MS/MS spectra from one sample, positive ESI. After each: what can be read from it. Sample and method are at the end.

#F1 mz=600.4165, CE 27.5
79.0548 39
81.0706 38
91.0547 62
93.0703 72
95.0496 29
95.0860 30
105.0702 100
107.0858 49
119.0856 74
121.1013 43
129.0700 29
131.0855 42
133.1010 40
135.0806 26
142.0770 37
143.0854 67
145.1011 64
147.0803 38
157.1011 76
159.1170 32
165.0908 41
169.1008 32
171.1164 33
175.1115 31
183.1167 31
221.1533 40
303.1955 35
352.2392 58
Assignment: Low-mass fragments fit 171.1164 C13H15+, 169.1008 C13H13+, 159.1170 C12H15+, 157.1011 C12H13+, 145.1011 C11H13+, 143.0854 C11H11+, 135.0806 C9H11O+, 133.1010 C10H13+, 131.0855 C10H11+, 129.0700 C10H9+, 121.1013 C9H13+, 119.0856 C9H11+, 107.0858 C8H11+, 105.0702 C8H9+, 95.0860 C7H11+, 95.0496 C6H7O+, 93.0703 C7H9+, 91.0547 C7H7+, 81.0706 C6H9+, 79.0548 C6H7+. Often a marker: 91.0547 (benzyl or tropylium); isomers are possible. Candidate ion formulas, none certain: C36H59NO4P+ (score 0.13, explains 96%).

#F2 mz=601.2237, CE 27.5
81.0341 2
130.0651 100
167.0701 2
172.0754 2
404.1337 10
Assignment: Low-mass fragments fit 130.0651 C9H8N+. Often a marker: 130.0651 (indole methylene); isomers are possible. Candidate ion formulas, none certain: C26H37N2O14+ (score 0.43, explains 95%).

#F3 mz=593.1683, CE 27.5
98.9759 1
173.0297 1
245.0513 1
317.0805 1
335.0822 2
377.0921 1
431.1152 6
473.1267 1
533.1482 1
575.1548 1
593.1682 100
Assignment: Mass differences fit C2H4O2 to 533.1482, C6H10O5 to 431.1152.

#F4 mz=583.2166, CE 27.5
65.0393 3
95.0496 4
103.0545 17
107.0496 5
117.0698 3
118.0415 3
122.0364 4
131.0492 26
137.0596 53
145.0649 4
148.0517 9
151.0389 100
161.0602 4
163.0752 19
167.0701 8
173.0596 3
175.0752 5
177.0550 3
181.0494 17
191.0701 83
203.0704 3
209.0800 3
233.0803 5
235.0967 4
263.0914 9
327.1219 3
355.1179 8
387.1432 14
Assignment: Likely formula C31H34O11 ([M+H]+, ion C31H35O11+).
Peak assignments: m/z 103.0545 C8H7+ | m/z 107.0496 C7H7O+ | m/z 131.0492 C9H7O+ | m/z 137.0596 C8H9O2+ | m/z 151.0389 C8H7O3+ | m/z 161.0602 C10H9O2+ | m/z 163.0752 C10H11O2+ | m/z 167.0701 C9H11O3+ | m/z 175.0752 C11H11O2+ | m/z 181.0494 C9H9O4+ | m/z 191.0701 C11H11O3+ | m/z 233.0803 C13H13O4+ | m/z 235.0967 C13H15O4+ | m/z 263.0914 C14H15O5+ | m/z 355.1179 C20H19O6+ | m/z 387.1432 C21H23O7+

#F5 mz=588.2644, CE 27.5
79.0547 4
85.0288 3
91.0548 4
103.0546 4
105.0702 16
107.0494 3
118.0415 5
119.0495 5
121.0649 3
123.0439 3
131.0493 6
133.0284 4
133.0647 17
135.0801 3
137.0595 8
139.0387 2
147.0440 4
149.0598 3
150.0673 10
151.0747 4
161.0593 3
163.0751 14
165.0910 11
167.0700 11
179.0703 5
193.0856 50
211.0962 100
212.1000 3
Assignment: Tentatively COc1cc(C(O)C(CO)Oc2c(OC)cc(CCCO)cc2OC)ccc1OC1OC(CO)C(O)C(O)C1O or a related isomer (C27H38O13, [M+NH4]+).
Peak assignments: m/z 79.0547 C6H7+ | m/z 103.0546 C8H7+ | m/z 105.0702 C8H9+ | m/z 119.0495 C8H7O+ | m/z 131.0493 C9H7O+ | m/z 133.0647 C9H9O+ | m/z 137.0595 C8H9O2+ | m/z 147.0440 C9H7O2+ | m/z 150.0673 C9H10O2+• | m/z 151.0747 C9H11O2+ | m/z 163.0751 C10H11O2+ | m/z 165.0910 C10H13O2+ | m/z 167.0700 C9H11O3+ | m/z 179.0703 C10H11O3+ | m/z 193.0856 C11H13O3+ | m/z 211.0962 C11H15O4+

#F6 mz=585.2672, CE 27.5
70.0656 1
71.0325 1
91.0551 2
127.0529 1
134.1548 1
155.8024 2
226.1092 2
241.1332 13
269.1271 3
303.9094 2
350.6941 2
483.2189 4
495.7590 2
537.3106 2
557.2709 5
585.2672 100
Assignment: Low-mass fragments fit 91.0551 C7H7+, 70.0656 C4H8N+.

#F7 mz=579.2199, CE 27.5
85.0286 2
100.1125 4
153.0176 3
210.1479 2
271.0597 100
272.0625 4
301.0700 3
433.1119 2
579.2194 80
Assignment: Ion formula probably C30H36NaO10+.
Peak assignments: m/z 271.0597 C15H11O5+ | m/z 579.2194 precursor

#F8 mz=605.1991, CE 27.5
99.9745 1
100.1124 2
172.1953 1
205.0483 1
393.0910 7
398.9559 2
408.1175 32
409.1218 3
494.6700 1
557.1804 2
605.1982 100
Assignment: Tentatively buddlenol A, COc1cc(C(O)C(CO)Oc2c(OC)cc(C3Oc4c(OC)cc(C=CC=O)cc4C3CO)cc2OC)ccc1O or a related isomer (C31H34O11, [M+Na]+). Likely class: 2-arylbenzofuran flavonoids.
Peak assignments: m/z 205.0483 C9H10NaO4+ | m/z 408.1175 C21H21NaO7+• | m/z 557.1804 C30H30NaO9+ (loss of CH4O2) | m/z 605.1982 precursor
Structure candidates for C31H34O11 [M+Na]+, most likely first: buddlenol A, COc1cc(C(O)C(CO)Oc2c(OC)cc(C3Oc4c(OC)cc(C=CC=O)cc4C3CO)cc2OC)ccc1O: 41% | other: 59%

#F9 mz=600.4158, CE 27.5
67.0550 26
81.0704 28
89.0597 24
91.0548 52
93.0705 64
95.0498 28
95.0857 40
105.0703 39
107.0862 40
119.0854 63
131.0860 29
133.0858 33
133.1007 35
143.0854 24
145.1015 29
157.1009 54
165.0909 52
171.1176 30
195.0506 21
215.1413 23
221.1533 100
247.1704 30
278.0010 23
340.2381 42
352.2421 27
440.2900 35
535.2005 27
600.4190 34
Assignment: Low-mass fragments fit 171.1176 C13H15+, 157.1009 C12H13+, 145.1015 C11H13+, 143.0854 C11H11+, 133.1007 C10H13+, 131.0860 C10H11+, 119.0854 C9H11+, 107.0862 C8H11+, 105.0703 C8H9+, 95.0857 C7H11+, 95.0498 C6H7O+, 93.0705 C7H9+, 91.0548 C7H7+, 89.0597 C4H9O2+, 81.0704 C6H9+, 67.0550 C5H7+. Often a marker: 91.0548 (benzyl or tropylium), 89.0597 (polyethylene glycol unit); isomers are possible.

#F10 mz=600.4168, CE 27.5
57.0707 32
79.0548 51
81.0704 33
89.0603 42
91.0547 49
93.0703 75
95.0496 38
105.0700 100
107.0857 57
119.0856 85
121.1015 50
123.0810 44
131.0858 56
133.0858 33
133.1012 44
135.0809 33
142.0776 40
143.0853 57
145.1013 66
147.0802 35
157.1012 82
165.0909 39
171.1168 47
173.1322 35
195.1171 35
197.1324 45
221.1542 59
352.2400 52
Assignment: Low-mass fragments fit 173.1322 C13H17+, 171.1168 C13H15+, 157.1012 C12H13+, 145.1013 C11H13+, 143.0853 C11H11+, 135.0809 C9H11O+, 133.1012 C10H13+, 131.0858 C10H11+, 123.0810 C8H11O+, 121.1015 C9H13+, 119.0856 C9H11+, 107.0857 C8H11+, 105.0700 C8H9+, 95.0496 C6H7O+, 93.0703 C7H9+, 91.0547 C7H7+, 89.0603 C4H9O2+, 81.0704 C6H9+, 79.0548 C6H7+, 57.0707 C4H9+. Often a marker: 91.0547 (benzyl or tropylium), 89.0603 (polyethylene glycol unit); isomers are possible.

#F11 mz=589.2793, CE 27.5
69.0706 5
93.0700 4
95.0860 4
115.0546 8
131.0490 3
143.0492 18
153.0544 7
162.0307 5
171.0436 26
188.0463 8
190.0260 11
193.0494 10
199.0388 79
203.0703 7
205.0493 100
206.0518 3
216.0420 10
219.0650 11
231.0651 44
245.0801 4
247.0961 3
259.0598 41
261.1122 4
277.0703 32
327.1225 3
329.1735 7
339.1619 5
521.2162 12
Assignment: Mass differences fit C5H8 to 521.2162. Candidate ion formulas, none certain: C35H41O8+ (score 0.69, explains 97%). The first would be C35H40O8 as [M+H]+. If C35H41O8+: peaks explained: 521.2162 C30H33O8+, 329.1735 C20H25O4+, 277.0703 C14H13O6+, 259.0598 C14H11O5+, 231.0651 C13H11O4+, 219.0650 C12H11O4+, 205.0493 C11H9O4+, 203.0703 C12H11O3+, 199.0388 C12H7O3+, 193.0494 C10H9O4+, 171.0436 C11H7O2+, 153.0544 C8H9O3+, 143.0492 C10H7O+, 115.0546 C9H7+, 69.0706 C5H9+.

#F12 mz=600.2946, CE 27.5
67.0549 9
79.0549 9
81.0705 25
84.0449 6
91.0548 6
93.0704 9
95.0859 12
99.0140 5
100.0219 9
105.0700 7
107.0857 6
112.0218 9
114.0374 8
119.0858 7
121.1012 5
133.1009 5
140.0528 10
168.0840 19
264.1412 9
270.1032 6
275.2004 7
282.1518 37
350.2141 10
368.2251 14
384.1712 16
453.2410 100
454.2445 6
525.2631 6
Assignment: Low-mass fragments fit 119.0858 C9H11+, 107.0857 C8H11+, 105.0700 C8H9+, 95.0859 C7H11+, 93.0704 C7H9+, 91.0548 C7H7+, 84.0449 C4H6NO+, 81.0705 C6H9+, 79.0549 C6H7+, 67.0549 C5H7+. Candidate ion formulas, none certain: C28H46N3O9S+ (score 0.14, explains 100%).

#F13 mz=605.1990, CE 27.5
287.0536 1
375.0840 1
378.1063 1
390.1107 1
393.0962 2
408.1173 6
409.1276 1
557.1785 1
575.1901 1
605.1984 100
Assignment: Tentatively buddlenol A, COc1cc(C(O)C(CO)Oc2c(OC)cc(C3Oc4c(OC)cc(C=CC=O)cc4C3CO)cc2OC)ccc1O or a related isomer (C31H34O11, [M+Na]+).
Peak assignments: m/z 287.0536 C13H12NaO6+ | m/z 375.0840 C20H16NaO6+ | m/z 378.1063 C20H19NaO6+• | m/z 390.1107 C23H18O6+• | m/z 408.1173 C21H21NaO7+• | m/z 557.1785 C30H30NaO9+ (loss of CH4O2) | m/z 575.1901 C30H32NaO10+ (loss of CH2O) | m/z 605.1984 precursor
Structure candidates for C31H34O11 [M+Na]+, most likely first: buddlenol A, COc1cc(C(O)C(CO)Oc2c(OC)cc(C3Oc4c(OC)cc(C=CC=O)cc4C3CO)cc2OC)ccc1O: 41% | other: 59%

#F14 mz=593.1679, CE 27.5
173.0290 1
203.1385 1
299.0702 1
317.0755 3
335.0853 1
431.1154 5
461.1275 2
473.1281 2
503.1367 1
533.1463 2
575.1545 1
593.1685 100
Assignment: Mass differences fit C2H4O2 to 533.1463, C5H8O4 to 461.1275, C6H10O5 to 431.1154. Candidate ion formulas, none certain: C35H26N2NaO6+ (score 0.14, explains 95%).

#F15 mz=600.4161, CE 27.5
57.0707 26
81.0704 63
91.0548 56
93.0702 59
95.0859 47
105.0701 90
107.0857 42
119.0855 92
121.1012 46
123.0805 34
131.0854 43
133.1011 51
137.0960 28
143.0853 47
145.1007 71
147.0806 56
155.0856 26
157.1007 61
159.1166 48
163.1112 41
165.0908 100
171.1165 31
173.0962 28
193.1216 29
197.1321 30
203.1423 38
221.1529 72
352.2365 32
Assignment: Low-mass fragments fit 171.1165 C13H15+, 159.1166 C12H15+, 157.1007 C12H13+, 155.0856 C12H11+, 145.1007 C11H13+, 143.0853 C11H11+, 133.1011 C10H13+, 131.0854 C10H11+, 123.0805 C8H11O+, 121.1012 C9H13+, 119.0855 C9H11+, 107.0857 C8H11+, 105.0701 C8H9+, 95.0859 C7H11+, 93.0702 C7H9+, 91.0548 C7H7+, 81.0704 C6H9+, 57.0707 C4H9+. Often a marker: 91.0548 (benzyl or tropylium); isomers are possible.

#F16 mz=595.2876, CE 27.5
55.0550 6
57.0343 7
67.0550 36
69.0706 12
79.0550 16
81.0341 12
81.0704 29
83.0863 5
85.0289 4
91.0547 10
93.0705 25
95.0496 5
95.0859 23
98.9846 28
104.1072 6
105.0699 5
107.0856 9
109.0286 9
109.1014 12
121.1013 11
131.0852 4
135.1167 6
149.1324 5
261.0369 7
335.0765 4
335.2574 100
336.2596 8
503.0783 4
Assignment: A weak lead: LPI 18:3, C27H47O12P, [M+H]+.
Peak assignments: m/z 55.0550 C4H7+ | m/z 57.0343 C3H5O+ | m/z 67.0550 C5H7+ | m/z 69.0706 C5H9+ | m/z 79.0550 C6H7+ | m/z 81.0341 C5H5O+ | m/z 81.0704 C6H9+ | m/z 83.0863 C6H11+ | m/z 85.0289 C4H5O2+ | m/z 91.0547 C7H7+ | m/z 93.0705 C7H9+ | m/z 95.0496 C6H7O+ | m/z 95.0859 C7H11+ | m/z 98.9846 H4O4P+ | m/z 105.0699 C8H9+ | m/z 107.0856 C8H11+ | m/z 109.0286 C6H5O2+ | m/z 109.1014 C8H13+ | m/z 121.1013 C9H13+ | m/z 135.1167 C10H15+ | m/z 149.1324 C11H17+ | m/z 261.0369 C6H14O9P+ | m/z 335.2574 C21H35O3+

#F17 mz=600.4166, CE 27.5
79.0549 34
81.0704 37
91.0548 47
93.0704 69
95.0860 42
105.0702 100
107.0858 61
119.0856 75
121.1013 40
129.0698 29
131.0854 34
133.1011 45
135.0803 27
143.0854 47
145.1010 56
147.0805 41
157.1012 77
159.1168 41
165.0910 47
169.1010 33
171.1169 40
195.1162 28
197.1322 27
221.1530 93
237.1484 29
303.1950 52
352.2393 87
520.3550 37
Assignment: Low-mass fragments fit 171.1169 C13H15+, 169.1010 C13H13+, 159.1168 C12H15+, 157.1012 C12H13+, 145.1010 C11H13+, 143.0854 C11H11+, 133.1011 C10H13+, 131.0854 C10H11+, 129.0698 C10H9+, 121.1013 C9H13+, 119.0856 C9H11+, 107.0858 C8H11+, 105.0702 C8H9+, 95.0860 C7H11+, 93.0704 C7H9+, 91.0548 C7H7+, 81.0704 C6H9+, 79.0549 C6H7+. Often a marker: 91.0548 (benzyl or tropylium); isomers are possible. Candidate ion formulas, none certain: C36H59NO4P+ (score 0.18, explains 100%).

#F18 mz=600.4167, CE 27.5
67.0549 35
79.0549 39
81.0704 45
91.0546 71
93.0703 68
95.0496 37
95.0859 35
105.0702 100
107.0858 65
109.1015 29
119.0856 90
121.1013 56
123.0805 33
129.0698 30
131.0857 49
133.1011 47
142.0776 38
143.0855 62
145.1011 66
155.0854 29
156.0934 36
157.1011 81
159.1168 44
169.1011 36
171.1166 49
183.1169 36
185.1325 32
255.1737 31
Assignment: Low-mass fragments fit 171.1166 C13H15+, 169.1011 C13H13+, 159.1168 C12H15+, 157.1011 C12H13+, 155.0854 C12H11+, 145.1011 C11H13+, 143.0855 C11H11+, 133.1011 C10H13+, 131.0857 C10H11+, 129.0698 C10H9+, 123.0805 C8H11O+, 121.1013 C9H13+, 119.0856 C9H11+, 109.1015 C8H13+, 107.0858 C8H11+, 105.0702 C8H9+, 95.0859 C7H11+, 95.0496 C6H7O+, 93.0703 C7H9+, 91.0546 C7H7+, 81.0704 C6H9+, 79.0549 C6H7+, 67.0549 C5H7+. Often a marker: 91.0546 (benzyl or tropylium); isomers are possible. Candidate ion formulas, none certain: C36H59NO4P+ (score 0.21, explains 100%).

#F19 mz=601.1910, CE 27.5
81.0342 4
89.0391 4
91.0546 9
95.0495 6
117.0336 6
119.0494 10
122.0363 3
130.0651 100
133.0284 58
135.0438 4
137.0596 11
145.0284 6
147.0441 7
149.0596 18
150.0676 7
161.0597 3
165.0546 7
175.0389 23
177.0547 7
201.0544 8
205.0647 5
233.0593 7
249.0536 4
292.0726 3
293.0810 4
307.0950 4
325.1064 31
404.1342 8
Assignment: Low-mass fragments fit 130.0651 C9H8N+, 95.0495 C6H7O+, 91.0546 C7H7+. Often a marker: 130.0651 (indole methylene); isomers are possible.

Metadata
Study organism: Clematis chinensis
Instrument: Q Exactive
Study: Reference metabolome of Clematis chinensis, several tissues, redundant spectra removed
